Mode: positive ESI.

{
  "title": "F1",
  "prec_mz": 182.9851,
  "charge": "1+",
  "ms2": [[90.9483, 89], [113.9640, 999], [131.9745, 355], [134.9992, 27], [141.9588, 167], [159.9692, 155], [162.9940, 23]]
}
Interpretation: Reads as inorganic or metal-containing ion. Estimated probability 0.80. tR 31 s.

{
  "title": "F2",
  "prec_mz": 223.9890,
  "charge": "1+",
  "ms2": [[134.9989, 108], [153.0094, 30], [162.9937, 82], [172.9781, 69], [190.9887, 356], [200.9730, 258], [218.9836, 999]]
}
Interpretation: Reads as metal adduct ion. Estimated probability 0.58. tR 32 s.

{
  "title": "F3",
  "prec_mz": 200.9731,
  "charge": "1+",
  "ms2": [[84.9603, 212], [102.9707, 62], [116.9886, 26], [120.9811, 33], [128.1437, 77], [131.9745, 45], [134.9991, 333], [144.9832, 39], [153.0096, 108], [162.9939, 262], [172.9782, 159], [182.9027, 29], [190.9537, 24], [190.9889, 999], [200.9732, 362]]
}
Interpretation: Probably not a sample metabolite as such: calcium adduct ion, CaC8H3NO3+. Estimated probability 0.93. tR 33 s.

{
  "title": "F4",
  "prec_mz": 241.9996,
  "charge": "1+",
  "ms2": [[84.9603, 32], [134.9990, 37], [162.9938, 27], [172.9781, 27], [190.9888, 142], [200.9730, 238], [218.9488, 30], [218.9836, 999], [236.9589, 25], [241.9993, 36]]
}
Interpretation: Reads as inorganic or metal-containing ion. Estimated probability 0.80. tR 33 s.

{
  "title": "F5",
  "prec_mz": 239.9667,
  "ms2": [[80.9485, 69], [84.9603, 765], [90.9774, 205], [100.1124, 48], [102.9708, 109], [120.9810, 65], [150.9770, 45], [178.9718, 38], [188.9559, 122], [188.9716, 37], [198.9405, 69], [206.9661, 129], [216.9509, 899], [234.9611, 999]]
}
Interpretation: Reads as inorganic or metal-containing ion. Estimated probability 0.80. tR 34 s.

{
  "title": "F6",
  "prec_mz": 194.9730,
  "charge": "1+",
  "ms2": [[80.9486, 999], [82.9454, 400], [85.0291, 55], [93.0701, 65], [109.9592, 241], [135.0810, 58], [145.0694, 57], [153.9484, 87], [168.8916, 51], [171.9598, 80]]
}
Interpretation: Reads as inorganic or metal-containing ion. Estimated probability 0.80. tR 35 s.

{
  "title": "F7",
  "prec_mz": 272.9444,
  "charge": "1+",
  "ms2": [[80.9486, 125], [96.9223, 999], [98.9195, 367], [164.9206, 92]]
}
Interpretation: Reads as inorganic or metal-containing ion. Estimated probability 0.80. tR 35 s.

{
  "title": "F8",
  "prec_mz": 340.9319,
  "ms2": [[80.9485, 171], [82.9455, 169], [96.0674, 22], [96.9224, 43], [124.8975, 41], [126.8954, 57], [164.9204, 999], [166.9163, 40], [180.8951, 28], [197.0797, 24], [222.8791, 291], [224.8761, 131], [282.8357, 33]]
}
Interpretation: Reads as inorganic or metal-containing ion. Estimated probability 0.80. tR 35 s.

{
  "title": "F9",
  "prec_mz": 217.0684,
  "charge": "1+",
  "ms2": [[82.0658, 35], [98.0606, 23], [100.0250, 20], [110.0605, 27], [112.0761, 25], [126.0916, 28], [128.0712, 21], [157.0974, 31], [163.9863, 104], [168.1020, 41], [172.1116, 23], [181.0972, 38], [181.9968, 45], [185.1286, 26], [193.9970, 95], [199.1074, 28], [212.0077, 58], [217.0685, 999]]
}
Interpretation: Reads as inorganic or metal-containing ion. This scan alone may not settle the call. Estimated probability 0.78. tR 36 s.

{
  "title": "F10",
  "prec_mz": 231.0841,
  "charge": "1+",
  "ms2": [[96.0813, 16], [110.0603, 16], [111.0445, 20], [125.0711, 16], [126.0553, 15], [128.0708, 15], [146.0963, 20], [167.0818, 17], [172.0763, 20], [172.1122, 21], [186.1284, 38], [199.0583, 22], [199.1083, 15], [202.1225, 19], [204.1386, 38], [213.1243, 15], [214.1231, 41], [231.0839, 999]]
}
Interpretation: Neutral losses: CH4O to 199.0583. Small ions: 167.0818 C8H11N2O2+, 128.0708 C6H10NO2+, 126.0553 C6H8NO2+, 125.0711 C6H9N2O+, 110.0603 C6H8NO+, 96.0813 C6H10N+. tR 38 s.

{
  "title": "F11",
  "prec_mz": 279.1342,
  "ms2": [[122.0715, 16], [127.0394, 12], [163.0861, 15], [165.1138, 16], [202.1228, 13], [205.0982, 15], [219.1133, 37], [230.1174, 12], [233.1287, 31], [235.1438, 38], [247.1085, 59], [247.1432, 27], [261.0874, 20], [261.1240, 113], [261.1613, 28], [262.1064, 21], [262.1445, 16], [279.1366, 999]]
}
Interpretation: Best ion formula, uncertain: C14H19N2O4+. Estimated probability 0.86. tR 39 s.
Peak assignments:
127.0394 C6H7O3+
202.1228 C13H16NO+ (loss of CH3NO3)
205.0982 C11H13N2O2+ (loss of C3H6O2)
219.1133 C12H15N2O2+ (loss of C2H4O2)
233.1287 C13H17N2O2+ (loss of CH2O2)
247.1085 C13H15N2O3+ (loss of CH4O)
261.1240 C14H17N2O3+ (loss of H2O)
279.1366 C14H19N2O4+ (precursor)

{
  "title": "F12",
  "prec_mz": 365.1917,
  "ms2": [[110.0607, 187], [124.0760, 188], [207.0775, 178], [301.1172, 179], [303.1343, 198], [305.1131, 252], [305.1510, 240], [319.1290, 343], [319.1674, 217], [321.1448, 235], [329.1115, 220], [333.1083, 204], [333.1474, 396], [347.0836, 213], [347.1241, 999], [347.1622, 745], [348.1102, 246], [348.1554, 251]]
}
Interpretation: Best ion formula, uncertain: C15H29N2O8+. Another ion of the same compound would help confirm this. tR 39 s.

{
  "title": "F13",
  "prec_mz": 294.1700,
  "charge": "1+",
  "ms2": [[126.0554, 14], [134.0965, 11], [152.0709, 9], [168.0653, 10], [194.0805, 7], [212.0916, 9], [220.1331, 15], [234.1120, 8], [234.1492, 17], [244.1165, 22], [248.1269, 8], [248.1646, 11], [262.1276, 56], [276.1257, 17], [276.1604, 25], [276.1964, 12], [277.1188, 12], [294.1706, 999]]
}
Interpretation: Best ion formula, uncertain: C16H24NO4+. Estimated probability 0.54. tR 39 s.
Peak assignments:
126.0554 C6H8NO2+
134.0965 C9H12N+
152.0709 C8H10NO2+
168.0653 C8H10NO3+
212.0916 C10H14NO4+ (loss of C6H10)
220.1331 C13H18NO2+ (loss of C3H6O2)
234.1492 C14H20NO2+ (loss of C2H4O2)
248.1646 C15H22NO2+ (loss of CH2O2)
276.1604 C16H22NO3+ (loss of H2O)
294.1706 C16H24NO4+ (precursor)

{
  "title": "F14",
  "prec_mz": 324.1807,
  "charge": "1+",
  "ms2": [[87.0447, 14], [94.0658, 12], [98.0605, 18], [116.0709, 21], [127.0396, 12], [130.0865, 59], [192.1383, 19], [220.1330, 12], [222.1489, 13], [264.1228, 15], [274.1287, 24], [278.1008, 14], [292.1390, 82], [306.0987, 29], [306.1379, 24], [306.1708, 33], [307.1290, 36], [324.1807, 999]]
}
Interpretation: The ion is C17H26NO5+. Another ion of the same compound would help confirm this. tR 40 s.

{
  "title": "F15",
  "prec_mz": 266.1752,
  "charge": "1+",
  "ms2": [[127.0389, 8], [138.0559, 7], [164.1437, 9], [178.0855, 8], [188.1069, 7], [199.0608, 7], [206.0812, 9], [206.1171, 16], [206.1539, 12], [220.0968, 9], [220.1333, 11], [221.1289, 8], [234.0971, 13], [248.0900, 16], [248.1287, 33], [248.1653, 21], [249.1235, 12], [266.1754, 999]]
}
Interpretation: Best ion formula, uncertain: C15H24NO3+. tR 40 s.

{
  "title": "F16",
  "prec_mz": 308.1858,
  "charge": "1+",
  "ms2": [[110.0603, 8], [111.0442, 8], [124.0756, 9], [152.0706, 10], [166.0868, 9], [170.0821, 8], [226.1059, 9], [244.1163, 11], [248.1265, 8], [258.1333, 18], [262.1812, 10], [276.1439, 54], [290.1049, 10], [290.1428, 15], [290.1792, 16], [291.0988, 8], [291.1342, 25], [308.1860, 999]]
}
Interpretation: Best ion formula, uncertain: C17H26NO4+. This scan alone may not settle the call. tR 40 s.

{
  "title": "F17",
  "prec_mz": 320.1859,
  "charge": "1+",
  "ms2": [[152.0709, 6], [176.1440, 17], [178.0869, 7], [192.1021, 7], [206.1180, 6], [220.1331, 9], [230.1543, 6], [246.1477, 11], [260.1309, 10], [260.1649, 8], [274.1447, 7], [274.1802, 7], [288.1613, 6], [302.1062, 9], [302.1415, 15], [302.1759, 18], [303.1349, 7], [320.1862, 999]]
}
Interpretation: Likely formula C18H25NO4 ([M+H]+, ion C18H26NO4+). Estimated probability 0.84. tR 41 s.
Peak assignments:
152.0709 C8H10NO2+
176.1440 C12H18N+
178.0869 C10H12NO2+
192.1021 C11H14NO2+
206.1180 C12H16NO2+
220.1331 C13H18NO2+
230.1543 C15H20NO+ (loss of C3H6O3)
260.1649 C16H22NO2+ (loss of C2H4O2)
274.1447 C16H20NO3+ (loss of C2H6O)
288.1613 C17H22NO3+ (loss of CH4O)
302.1759 C18H24NO3+ (loss of H2O)
320.1862 C18H26NO4+ (precursor)
Structure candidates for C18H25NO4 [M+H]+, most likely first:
CC1=CC2(CCCCN3C(C4CC(C)C(=O)O4)CCC32)OC1=O 20%
none of these 80%

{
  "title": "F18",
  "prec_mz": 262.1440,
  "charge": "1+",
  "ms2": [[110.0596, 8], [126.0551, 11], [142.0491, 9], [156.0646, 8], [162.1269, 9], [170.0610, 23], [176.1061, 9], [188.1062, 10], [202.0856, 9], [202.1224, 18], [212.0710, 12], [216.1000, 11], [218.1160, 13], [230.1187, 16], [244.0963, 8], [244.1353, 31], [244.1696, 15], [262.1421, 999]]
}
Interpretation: Neutral losses: H2O to 244.1353, CH4O to 230.1187, C2H4O2 to 202.1224. Small ions: 126.0551 C6H8NO2+. tR 41 s.

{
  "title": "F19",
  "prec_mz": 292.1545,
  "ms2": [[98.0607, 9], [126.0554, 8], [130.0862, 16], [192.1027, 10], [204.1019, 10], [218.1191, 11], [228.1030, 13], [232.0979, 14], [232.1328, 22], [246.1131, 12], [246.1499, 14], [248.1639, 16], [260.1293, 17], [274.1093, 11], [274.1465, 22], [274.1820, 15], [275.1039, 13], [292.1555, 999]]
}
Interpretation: Likely formula C16H21NO4 ([M+H]+, ion C16H22NO4+). Estimated probability 0.78. tR 41 s.
Peak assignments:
98.0607 C5H8NO+
126.0554 C6H8NO2+
130.0862 C6H12NO2+
192.1027 C11H14NO2+
204.1019 C12H14NO2+ (loss of C4H8O2)
218.1191 C13H16NO2+ (loss of C3H6O2)
228.1030 C14H14NO2+ (loss of C2H8O2)
232.0979 C13H14NO3+ (loss of C3H8O)
246.1131 C14H16NO3+ (loss of C2H6O)
246.1499 C15H20NO2+ (loss of CH2O2)
260.1293 C15H18NO3+ (loss of CH4O)
292.1555 C16H22NO4+ (precursor)
Structure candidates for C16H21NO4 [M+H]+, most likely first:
4-cyano-4-(3,4-dimethoxyphenyl)-5-methylhexanoic acid, COc1ccc(C(C#N)(CCC(=O)O)C(C)C)cc1OC 29%
none of these 71%

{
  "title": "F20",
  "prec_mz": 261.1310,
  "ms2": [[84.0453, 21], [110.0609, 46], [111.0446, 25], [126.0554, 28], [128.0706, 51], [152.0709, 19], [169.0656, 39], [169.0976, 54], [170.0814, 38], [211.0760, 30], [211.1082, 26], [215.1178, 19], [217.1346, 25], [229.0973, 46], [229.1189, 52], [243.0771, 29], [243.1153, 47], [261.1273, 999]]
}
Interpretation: Small ions: 169.0976 C8H13N2O2+, 152.0709 C8H10NO2+, 128.0706 C6H10NO2+, 126.0554 C6H8NO2+. tR 41 s.

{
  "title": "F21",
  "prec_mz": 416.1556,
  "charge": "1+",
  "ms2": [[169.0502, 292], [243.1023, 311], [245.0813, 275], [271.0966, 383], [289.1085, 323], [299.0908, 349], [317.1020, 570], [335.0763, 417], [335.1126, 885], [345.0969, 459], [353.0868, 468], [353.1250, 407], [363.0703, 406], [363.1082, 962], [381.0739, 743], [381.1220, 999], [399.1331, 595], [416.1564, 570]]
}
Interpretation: Likely formula C18H22O10 ([M+NH4]+, ion C18H26NO10+). tR 42 s.

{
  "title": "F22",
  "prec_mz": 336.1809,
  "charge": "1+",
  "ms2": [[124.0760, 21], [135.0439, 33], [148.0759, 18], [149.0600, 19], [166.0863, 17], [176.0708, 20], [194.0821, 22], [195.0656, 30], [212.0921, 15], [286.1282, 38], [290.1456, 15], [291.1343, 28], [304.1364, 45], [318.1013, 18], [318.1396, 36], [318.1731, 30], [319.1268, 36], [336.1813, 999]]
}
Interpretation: Best ion formula, uncertain: C18H26NO5+. This scan alone may not settle the call. Estimated probability 0.88. tR 42 s.
Peak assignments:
124.0760 C7H10NO+
135.0439 C8H7O2+
148.0759 C9H10NO+
149.0600 C9H9O2+
166.0863 C9H12NO2+
176.0708 C10H10NO2+
194.0821 C10H12NO3+
195.0656 C10H11O4+
212.0921 C10H14NO4+
336.1813 C18H26NO5+ (precursor)

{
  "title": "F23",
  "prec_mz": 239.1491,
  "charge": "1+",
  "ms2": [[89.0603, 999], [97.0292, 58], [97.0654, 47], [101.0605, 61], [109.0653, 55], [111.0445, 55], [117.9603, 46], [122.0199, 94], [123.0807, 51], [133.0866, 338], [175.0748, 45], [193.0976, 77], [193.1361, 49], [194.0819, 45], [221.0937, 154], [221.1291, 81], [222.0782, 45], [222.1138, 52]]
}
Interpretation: [M+H]+ of C10H22O6; best candidate, uncertain: pentaethylene glycol, OCCOCCOCCOCCOCCO. Estimated probability 0.70. tR 43 s.
Peak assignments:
89.0603 C4H9O2+
97.0292 C5H5O2+
97.0654 C6H9O+
101.0605 C5H9O2+
109.0653 C7H9O+
111.0445 C6H7O2+
123.0807 C8H11O+
133.0866 C6H13O3+
Structure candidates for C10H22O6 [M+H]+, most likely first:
pentaethylene glycol, OCCOCCOCCOCCOCCO 70%
none of these 30%

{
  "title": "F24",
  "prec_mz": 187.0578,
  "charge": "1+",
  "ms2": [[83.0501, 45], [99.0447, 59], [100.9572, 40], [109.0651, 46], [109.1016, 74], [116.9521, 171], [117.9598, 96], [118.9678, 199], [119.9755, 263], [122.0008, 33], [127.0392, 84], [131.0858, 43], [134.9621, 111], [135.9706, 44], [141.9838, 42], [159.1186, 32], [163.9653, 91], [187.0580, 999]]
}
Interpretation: Best ion formula, uncertain: C6H12NaO5+. tR 47 s.

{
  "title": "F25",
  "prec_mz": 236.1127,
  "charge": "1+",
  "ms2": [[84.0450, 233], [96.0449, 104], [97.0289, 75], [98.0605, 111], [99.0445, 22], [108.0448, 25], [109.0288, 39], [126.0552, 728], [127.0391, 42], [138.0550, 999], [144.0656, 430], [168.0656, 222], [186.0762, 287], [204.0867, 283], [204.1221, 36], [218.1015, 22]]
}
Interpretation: [M+H]+ of C9H17NO6; probably Methyl 2-acetamido-2-deoxy-glucopyranoside, COC1OC(CO)C(O)C(O)C1NC(C)=O or a near isomer. Likely class: Organooxygen compounds. Estimated probability 0.78. tR 51 s.
Peak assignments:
84.0450 C4H6NO+
96.0449 C5H6NO+
97.0289 C5H5O2+
98.0605 C5H8NO+
126.0552 C6H8NO2+
127.0391 C6H7O3+
138.0550 C7H8NO2+ (loss of C2H10O4)
144.0656 C6H10NO3+ (loss of C3H8O3)
168.0656 C8H10NO3+ (loss of CH8O3)
186.0762 C8H12NO4+ (loss of CH6O2)
204.0867 C8H14NO5+ (loss of CH4O)

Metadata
Source given for the study: environmental samples
Acquired on: Q Exactive
Preparation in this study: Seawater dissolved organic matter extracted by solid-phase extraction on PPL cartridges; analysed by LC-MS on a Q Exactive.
Extract: solid-phase extraction, PPL cartridge
Material: seawater dissolved organic matter
Setting: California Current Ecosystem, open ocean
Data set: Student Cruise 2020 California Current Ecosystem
Tags: DOM, Ocean, CCE
Accession: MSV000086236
